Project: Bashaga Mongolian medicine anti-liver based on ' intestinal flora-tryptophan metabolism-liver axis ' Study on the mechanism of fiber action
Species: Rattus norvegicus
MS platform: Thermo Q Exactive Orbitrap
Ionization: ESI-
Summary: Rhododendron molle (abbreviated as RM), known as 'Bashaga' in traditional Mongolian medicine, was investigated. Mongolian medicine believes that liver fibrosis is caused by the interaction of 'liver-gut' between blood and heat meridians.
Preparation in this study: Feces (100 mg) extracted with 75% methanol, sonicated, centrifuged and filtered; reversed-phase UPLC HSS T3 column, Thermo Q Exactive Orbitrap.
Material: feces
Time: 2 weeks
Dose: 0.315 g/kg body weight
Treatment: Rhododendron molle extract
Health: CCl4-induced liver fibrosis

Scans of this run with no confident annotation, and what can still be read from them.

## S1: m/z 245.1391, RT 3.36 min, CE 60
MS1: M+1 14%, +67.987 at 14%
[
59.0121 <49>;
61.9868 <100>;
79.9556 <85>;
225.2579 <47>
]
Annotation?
Best ion formula, uncertain: C12H21O5-. Much of the strong signal is not assigned to this ion.

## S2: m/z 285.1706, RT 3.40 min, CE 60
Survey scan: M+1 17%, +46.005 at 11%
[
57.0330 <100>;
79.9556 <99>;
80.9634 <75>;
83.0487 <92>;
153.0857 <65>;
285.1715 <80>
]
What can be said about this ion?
Best ion formula, uncertain: C15H25O5-. Much of the strong signal is not assigned to this ion.

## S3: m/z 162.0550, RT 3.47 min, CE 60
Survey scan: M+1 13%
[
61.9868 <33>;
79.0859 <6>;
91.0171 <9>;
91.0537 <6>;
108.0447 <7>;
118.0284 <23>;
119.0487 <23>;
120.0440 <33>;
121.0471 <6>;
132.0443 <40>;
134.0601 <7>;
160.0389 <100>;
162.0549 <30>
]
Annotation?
Losses from the precursor: CH2O to 132.0443, C2H2O to 120.0440, HNCO to 119.0487.

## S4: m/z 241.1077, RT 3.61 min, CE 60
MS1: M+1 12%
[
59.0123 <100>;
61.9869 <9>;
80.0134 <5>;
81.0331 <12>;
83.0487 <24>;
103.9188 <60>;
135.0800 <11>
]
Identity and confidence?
Reads as inorganic or metal-containing ion. This scan alone may not settle the call. Confidence 0.78.

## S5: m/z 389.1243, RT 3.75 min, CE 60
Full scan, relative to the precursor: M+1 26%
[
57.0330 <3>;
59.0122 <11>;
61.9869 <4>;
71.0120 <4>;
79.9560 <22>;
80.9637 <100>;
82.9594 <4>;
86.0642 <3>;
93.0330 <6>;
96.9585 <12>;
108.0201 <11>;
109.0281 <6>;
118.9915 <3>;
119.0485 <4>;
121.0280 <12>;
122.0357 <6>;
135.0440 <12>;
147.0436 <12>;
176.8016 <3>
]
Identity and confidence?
Best ion formula, uncertain: C20H21O8-. Another ion of the same compound would help confirm this. Much of the strong signal is not assigned to this ion.

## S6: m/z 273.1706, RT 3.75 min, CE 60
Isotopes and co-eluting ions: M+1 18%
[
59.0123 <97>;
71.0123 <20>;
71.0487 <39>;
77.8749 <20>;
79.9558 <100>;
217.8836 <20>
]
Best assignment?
Best ion formula, uncertain: C14H25O5-. Much of the strong signal is not assigned to this ion.

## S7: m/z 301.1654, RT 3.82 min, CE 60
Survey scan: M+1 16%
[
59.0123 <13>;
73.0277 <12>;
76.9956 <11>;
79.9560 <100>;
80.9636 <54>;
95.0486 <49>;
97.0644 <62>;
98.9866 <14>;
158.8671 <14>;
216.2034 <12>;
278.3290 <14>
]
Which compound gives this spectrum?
Ion formula C15H25O6-; adduct and structure open. This scan alone may not settle the call. Much of the strong signal is not assigned to this ion.

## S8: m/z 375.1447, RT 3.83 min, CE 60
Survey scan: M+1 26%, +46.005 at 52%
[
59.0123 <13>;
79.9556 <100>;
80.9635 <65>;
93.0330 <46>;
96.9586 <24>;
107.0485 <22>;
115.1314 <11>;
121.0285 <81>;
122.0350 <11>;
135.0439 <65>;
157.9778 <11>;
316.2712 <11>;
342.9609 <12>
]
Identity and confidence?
Best ion formula, uncertain: C20H23O7-. This scan alone may not settle the call. Much of the strong signal is not assigned to this ion.

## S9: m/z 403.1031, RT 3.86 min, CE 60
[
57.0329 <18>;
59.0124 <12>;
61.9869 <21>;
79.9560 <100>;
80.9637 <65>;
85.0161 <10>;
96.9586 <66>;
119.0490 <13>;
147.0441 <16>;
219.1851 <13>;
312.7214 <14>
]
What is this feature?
Best ion formula, uncertain: C20H19O9-. Another ion of the same compound would help confirm this. Much of the strong signal is not assigned to this ion. The spectrum may be mixed.

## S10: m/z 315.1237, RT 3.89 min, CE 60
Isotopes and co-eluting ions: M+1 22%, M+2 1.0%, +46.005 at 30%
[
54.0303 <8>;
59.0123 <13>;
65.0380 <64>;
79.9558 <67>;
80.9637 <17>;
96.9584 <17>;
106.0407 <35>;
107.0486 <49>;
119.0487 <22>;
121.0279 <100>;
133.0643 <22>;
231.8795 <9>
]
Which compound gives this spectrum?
Ion formula C18H19O5-; adduct and structure open. Much of the strong signal is not assigned to this ion.

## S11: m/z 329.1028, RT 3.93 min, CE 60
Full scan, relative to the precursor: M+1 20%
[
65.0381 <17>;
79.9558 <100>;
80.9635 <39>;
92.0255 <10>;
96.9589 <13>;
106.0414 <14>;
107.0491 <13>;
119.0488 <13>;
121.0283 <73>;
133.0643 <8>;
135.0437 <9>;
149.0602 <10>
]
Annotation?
Best ion formula, uncertain: C18H17O6-. This scan alone may not settle the call. Much of the strong signal is not assigned to this ion.

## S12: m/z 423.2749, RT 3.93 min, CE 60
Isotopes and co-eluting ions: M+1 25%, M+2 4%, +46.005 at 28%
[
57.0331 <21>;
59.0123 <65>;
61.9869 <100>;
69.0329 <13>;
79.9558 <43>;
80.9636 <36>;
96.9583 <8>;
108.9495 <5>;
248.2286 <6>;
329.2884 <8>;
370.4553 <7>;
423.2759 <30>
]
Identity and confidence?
Best ion formula, uncertain: C24H39O6-. This scan alone may not settle the call. Much of the strong signal is not assigned to this ion.

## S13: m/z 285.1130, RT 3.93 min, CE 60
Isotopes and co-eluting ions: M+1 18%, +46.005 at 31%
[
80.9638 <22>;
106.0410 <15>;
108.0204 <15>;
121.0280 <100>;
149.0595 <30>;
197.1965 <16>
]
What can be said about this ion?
Best ion formula, uncertain: C17H17O4-. Much of the strong signal is not assigned to this ion.

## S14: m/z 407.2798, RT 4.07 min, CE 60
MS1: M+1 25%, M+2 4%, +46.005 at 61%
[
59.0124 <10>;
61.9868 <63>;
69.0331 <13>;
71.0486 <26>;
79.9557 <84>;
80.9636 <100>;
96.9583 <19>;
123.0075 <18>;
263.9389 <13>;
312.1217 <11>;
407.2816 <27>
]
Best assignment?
Best ion formula, uncertain: C24H39O5-. This scan alone may not settle the call. Much of the strong signal is not assigned to this ion.

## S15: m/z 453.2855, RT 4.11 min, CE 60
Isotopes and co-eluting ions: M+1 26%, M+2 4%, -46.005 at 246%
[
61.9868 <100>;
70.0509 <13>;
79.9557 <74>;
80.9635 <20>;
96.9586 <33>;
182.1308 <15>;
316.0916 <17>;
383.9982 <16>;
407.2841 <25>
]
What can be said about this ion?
Best ion formula, uncertain: C25H41O7-. This scan alone may not settle the call. Much of the strong signal is not assigned to this ion.

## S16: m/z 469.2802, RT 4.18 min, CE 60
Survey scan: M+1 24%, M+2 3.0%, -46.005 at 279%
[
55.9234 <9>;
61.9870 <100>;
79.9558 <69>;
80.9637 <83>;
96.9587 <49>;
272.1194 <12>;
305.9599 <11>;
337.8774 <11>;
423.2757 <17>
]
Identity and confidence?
Best ion formula, uncertain: C25H41O8-. Another ion of the same compound would help confirm this. Much of the strong signal is not assigned to this ion.

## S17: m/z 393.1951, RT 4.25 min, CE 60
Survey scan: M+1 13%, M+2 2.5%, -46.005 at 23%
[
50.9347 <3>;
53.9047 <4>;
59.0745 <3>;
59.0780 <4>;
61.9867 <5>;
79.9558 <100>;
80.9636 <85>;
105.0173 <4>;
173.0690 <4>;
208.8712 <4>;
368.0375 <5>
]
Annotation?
Best ion formula, uncertain: C18H33O7S-. This scan alone may not settle the call. Much of the strong signal is not assigned to this ion.

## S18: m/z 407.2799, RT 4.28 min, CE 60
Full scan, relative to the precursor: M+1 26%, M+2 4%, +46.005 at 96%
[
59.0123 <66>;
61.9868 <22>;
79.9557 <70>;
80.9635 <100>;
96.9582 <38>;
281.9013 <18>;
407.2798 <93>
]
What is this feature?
Ion formula C24H39O5-; adduct and structure open. Another ion of the same compound would help confirm this. Much of the strong signal is not assigned to this ion.

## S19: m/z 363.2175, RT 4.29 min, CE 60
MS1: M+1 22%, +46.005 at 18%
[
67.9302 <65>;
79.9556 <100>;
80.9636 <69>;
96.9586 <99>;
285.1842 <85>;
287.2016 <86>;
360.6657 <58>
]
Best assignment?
Best ion formula, uncertain: C21H31O5-. Much of the strong signal is not assigned to this ion.
